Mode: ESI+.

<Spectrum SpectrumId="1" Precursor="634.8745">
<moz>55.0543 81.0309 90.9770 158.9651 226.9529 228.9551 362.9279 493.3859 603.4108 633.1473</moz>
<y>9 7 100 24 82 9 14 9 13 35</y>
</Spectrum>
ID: Reads as inorganic or metal-containing ion. It comes off at 20.9 min.

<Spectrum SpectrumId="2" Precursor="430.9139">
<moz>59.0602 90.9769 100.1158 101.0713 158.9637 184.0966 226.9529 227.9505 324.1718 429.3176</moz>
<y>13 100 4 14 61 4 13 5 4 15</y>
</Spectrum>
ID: Probably not a sample metabolite as such: salt cluster ion, C6H6O12Na7+. It comes off at 20.8 min.

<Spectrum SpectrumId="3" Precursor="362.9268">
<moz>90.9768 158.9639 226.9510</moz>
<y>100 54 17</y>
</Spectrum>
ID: Probably not a sample metabolite as such: salt cluster ion, C5H5O10Na6+. It comes off at 20.8 min.

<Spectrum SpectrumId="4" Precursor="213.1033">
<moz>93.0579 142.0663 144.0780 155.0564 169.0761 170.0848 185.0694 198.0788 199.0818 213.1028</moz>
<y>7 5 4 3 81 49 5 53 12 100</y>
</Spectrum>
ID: [M+H]+ of C13H12N2O, probably Harmine, COc1ccc2c(c1)[nH]c1c(C)nccc12. It comes off at 20.8 min.
Possible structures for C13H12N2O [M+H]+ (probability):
- Harmine, COc1ccc2c(c1)[nH]c1c(C)nccc12 (0.87)
- something else (0.13)
Annotated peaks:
- 213.1028 C13H13N2O+ (precursor)
- 198.0788 C12H10N2O+•
- 170.0848 C11H10N2+•
- 169.0761 C11H9N2+ (loss of C2H4O)

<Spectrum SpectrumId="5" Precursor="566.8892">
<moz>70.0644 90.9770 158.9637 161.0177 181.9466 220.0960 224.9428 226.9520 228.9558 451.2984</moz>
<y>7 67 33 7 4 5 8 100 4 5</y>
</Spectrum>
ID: Reads as inorganic or metal-containing ion. It comes off at 20.8 min.

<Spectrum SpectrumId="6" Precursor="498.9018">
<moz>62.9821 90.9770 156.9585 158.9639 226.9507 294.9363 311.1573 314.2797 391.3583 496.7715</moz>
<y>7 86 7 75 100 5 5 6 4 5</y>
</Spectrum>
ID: Probably not a sample metabolite as such: salt cluster ion, C7H3O10F6Na6+. It comes off at 20.9 min.

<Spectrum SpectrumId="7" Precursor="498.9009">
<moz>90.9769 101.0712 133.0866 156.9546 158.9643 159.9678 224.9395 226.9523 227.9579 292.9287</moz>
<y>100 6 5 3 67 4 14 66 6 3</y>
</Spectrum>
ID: Probably not a sample metabolite as such: salt cluster ion, C7H3O10F6Na6+. It comes off at 20.8 min.

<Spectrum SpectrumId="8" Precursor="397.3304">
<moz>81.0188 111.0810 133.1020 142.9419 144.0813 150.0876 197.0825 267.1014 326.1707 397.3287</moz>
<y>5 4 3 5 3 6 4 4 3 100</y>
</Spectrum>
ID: By mass alone: 144.0813 C10H10N+, 111.0810 C7H11O+. It comes off at 20.9 min.

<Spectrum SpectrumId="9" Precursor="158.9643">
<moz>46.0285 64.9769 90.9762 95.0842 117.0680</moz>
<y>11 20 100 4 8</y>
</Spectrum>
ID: Reads as inorganic or metal-containing ion. A better scan would help confirm this. It comes off at 20.8 min.

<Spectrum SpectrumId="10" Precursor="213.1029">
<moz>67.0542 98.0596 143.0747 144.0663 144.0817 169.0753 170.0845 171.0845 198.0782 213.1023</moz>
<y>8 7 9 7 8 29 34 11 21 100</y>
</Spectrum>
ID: Tentatively Harmine, COc1ccc2c(c1)[nH]c1c(C)nccc12 (C13H12N2O, [M+H]+). A better scan would help confirm this. It comes off at 20.8 min.
Possible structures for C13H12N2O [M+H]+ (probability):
- Harmine, COc1ccc2c(c1)[nH]c1c(C)nccc12 (0.63)
- 4-Methoxy-1-methyl-9h-pyrido[3,4-b]indole, COc1cnc(C)c2[nH]c3ccccc3c12 (0.11)
- 6-Methoxyharman, COc1ccc2[nH]c3c(C)nccc3c2c1 (0.07)
- something else (0.19)
Annotated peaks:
- 213.1023 C13H13N2O+ (precursor)
- 198.0782 C12H10N2O+•
- 170.0845 C11H10N2+•
- 169.0753 C11H9N2+ (loss of C2H4O)
- 144.0817 C10H10N+ (loss of C3H3NO)
- 98.0596 C5H8NO+ (loss of C8H5N)
- 67.0542 C5H7+ (loss of C8H6N2O)

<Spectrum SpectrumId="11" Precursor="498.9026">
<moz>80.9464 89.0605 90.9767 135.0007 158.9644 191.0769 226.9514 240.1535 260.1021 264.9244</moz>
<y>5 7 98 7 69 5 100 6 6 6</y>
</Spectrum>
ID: Probably not a sample metabolite as such: salt cluster ion, C7H3O10F6Na6+. It comes off at 20.8 min.

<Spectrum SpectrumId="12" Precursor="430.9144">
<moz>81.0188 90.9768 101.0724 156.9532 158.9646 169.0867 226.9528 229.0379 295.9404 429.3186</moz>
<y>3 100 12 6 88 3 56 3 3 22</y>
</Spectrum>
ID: Probably not a sample metabolite as such: salt cluster ion, C6H6O12Na7+. It comes off at 20.8 min.

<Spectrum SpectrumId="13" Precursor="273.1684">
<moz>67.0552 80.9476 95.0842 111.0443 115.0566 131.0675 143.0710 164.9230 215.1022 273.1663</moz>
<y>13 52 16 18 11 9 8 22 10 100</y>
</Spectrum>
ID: By mass alone: 111.0443 C6H7O2+. It comes off at 20.8 min.

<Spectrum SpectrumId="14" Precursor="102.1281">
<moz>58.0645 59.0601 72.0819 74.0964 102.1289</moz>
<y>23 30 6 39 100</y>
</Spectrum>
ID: Tentatively Triethylamine, CCN(CC)CC or a related isomer (C6H15N, [M+H]+). It comes off at 20.9 min.
Possible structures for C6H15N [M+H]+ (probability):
- Triethylamine, CCN(CC)CC (0.49)
- something else (0.51)
Annotated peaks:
- 102.1289 C6H16N+ (precursor)
- 74.0964 C4H12N+ (loss of C2H4)
- 58.0645 C3H8N+ (loss of C3H8)

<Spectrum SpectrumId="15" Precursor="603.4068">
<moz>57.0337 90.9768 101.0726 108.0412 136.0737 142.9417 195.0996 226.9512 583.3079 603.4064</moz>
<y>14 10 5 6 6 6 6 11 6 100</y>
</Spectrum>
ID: By mass alone: 57.0337 C3H5O+. It comes off at 20.8 min.

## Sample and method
Organism: Pseudomonas aeruginosa
MS platform: timsTOF Pro
Preparation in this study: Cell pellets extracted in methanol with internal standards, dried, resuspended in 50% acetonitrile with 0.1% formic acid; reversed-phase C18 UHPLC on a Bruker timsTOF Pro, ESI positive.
Medium: LB medium
Method: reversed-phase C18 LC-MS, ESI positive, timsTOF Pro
Strain: isolate CH2682
Time: grown to OD600 about 2
Extract: methanol
Material: bacterial cell pellet
Title: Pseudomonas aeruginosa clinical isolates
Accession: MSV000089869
